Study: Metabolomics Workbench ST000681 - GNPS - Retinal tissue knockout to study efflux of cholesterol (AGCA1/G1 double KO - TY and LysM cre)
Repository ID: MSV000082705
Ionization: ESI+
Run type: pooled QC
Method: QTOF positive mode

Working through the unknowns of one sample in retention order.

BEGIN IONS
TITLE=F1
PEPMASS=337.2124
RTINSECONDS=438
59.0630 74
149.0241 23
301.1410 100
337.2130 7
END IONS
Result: Reads as metal adduct ion.

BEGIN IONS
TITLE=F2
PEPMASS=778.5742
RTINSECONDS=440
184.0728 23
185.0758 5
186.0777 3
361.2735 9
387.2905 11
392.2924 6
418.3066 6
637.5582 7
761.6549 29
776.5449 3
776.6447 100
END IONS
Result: Ion formula probably C45H81NO7P+. This scan alone may not settle the call. Much of the strong signal is not assigned to this ion.

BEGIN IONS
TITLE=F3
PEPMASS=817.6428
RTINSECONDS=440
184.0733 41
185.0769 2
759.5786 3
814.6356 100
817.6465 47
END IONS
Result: Ion formula probably C45H90N2O8P+. Another ion of the same compound would help confirm this. Much of the strong signal is not assigned to this ion.

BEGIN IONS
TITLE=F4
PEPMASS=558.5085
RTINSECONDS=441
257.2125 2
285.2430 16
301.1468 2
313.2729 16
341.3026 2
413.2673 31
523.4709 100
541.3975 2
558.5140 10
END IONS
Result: Ion formula probably C33H68NO5+.
Peaks: 558.5140: C33H68NO5+ precursor; 523.4709: C33H63O4+; 313.2729: C19H37O3+; 285.2430: C17H33O3+

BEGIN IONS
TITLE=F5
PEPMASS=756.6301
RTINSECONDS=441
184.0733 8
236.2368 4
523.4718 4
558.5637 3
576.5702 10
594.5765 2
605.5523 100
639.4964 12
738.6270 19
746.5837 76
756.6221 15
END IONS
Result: Probably HexCer 38:1;O2, C44H85NO8, as [M+H]+. This scan alone may not settle the call.
Peaks: 738.6270: C44H84NO7+; 576.5702: C38H74NO2+; 523.4718: C33H63O4+; 236.2368: C16H30N+

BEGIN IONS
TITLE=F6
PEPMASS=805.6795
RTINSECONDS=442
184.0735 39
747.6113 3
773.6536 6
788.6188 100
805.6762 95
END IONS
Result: Ion formula probably C45H94N2O7P+.

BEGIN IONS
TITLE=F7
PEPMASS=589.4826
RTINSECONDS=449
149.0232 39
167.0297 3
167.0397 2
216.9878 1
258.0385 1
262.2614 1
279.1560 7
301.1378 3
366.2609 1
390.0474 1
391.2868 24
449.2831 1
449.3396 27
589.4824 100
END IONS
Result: Ion formula probably C35H66NaO5+. This scan alone may not settle the call.

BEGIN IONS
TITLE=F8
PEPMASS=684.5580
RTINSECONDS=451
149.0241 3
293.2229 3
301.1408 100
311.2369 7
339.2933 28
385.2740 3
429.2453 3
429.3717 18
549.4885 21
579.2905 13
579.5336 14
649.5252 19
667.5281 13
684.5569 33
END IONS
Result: Ion formula probably C43H74NO5+.
Peaks: 684.5569: C43H74NO5+ precursor; 667.5281: C43H71O5+; 579.5336: C37H71O4+; 549.4885: C35H65O4+; 429.3717: C29H49O2+; 311.2369: C22H31O+; 301.1408: C18H21O4+

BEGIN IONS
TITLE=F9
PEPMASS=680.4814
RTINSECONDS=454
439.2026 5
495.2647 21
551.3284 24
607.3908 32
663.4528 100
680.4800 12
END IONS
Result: [M+NH4]+ of C42H63O4P, probably Tris(2,4-di-tert-butylphenyl)phosphate, CC(C)(C)c1ccc(OP(=O)(Oc2ccc(C(C)(C)C)cc2C(C)(C)C)Oc2ccc(C(C)(C)C)cc2C(C)(C)C)c(C(C)(C)C)c1. Class: Organic phosphoric acids and derivatives.
Candidates for C42H63O4P [M+NH4]+, with the chance of each: Tris(2,4-di-tert-butylphenyl)phosphate, CC(C)(C)c1ccc(OP(=O)(Oc2ccc(C(C)(C)C)cc2C(C)(C)C)Oc2ccc(C(C)(C)C)cc2C(C)(C)C)c(C(C)(C)C)c1 73%; tris(3,5-ditert-butylphenyl) phosphate, CC(C)(C)c1cc(OP(=O)(Oc2cc(C(C)(C)C)cc(C(C)(C)C)c2)Oc2cc(C(C)(C)C)cc(C(C)(C)C)c2)cc(C(C)(C)C)c1 4%; other 23%
Peaks: 680.4800: C42H67NO4P+ precursor; 663.4528: C42H64O4P+; 607.3908: C38H56O4P+; 551.3284: C34H48O4P+; 495.2647: C30H40O4P+; 439.2026: C26H32O4P+

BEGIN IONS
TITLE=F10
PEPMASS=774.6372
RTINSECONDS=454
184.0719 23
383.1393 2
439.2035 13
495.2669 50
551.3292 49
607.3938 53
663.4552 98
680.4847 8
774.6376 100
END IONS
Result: Ion formula probably C44H89NO7P+. This scan alone may not settle the call. Much of the strong signal is not assigned to this ion.

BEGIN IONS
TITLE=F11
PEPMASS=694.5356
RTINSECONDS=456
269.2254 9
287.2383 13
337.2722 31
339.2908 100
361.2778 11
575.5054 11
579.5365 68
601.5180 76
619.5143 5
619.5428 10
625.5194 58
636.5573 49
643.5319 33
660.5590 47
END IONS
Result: Ion formula probably C37H77NO8P+. This scan alone may not settle the call.

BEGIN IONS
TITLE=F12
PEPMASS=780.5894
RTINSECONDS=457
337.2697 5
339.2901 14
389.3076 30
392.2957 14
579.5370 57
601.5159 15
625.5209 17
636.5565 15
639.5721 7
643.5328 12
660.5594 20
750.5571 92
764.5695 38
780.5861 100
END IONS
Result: C45H83NO7P+; most likely C45H82NO7P as [M+H]+. No structure assigned. Class: Glycerophospholipids. This scan alone may not settle the call.
Peaks: 780.5861: C45H83NO7P+ precursor; 639.5721: C43H75O3+; 601.5159: C39H69O4+; 392.2957: C27H38NO+; 339.2901: C21H39O3+

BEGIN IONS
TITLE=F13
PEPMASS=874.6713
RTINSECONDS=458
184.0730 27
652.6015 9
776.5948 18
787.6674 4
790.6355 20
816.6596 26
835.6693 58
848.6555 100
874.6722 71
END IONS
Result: C52H93NO7P+; most likely C52H92NO7P as [M+H]+. No structure assigned. This scan alone may not settle the call.
Peaks: 874.6722: C52H93NO7P+ precursor; 848.6555: C50H91NO7P+; 816.6596: C50H91NO5P+; 776.5948: C46H83NO6P+; 652.6015: C44H78NO2+; 184.0730: C5H15NO4P+

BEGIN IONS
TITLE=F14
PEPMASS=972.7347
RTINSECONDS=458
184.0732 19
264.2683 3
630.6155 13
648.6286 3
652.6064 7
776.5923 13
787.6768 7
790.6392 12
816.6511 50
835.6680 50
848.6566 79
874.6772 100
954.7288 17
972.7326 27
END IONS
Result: Probably Hex2Cer 42:2;O2, C54H101NO13, as [M+H]+.
Peaks: 972.7326: C54H102NO13+ precursor; 954.7288: C54H100NO12+; 874.6772: C52H92NO9+; 835.6680: C50H91O9+; 816.6511: C46H90NO10+; 790.6392: C44H88NO10+; 787.6768: C50H91O6+; 776.5923: C42H82NO11+; 630.6155: C42H80NO2+

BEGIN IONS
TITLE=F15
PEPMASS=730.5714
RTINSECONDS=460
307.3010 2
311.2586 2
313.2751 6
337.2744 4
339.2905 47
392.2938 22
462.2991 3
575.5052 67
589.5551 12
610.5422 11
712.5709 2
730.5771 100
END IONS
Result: C41H81NO7P+; most likely C41H80NO7P as [M+H]+. No structure assigned.
Peaks: 730.5771: C41H81NO7P+ precursor; 589.5551: C39H73O3+; 462.2991: C23H45NO6P+; 339.2905: C21H39O3+; 337.2744: C21H37O3+; 313.2751: C19H37O3+
